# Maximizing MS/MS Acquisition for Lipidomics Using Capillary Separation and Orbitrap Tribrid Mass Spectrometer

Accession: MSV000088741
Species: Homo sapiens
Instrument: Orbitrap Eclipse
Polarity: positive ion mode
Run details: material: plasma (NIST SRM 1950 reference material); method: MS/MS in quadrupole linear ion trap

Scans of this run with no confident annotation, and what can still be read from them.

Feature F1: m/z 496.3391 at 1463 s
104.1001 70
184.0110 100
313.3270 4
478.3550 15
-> Best ion formula, uncertain: C24H51NO7P+. A better scan would help confirm this. Some main peaks are unassigned, so the spectrum may be mixed.

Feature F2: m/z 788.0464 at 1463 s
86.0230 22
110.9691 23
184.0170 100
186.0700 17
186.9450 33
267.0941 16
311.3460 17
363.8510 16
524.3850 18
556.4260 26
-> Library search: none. No confident formula.

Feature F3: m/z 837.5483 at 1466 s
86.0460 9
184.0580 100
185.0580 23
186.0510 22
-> Best ion formula, uncertain: C43H82O13P+. A better scan would help confirm this.
Peaks:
186.0510 = C8H10O5+•
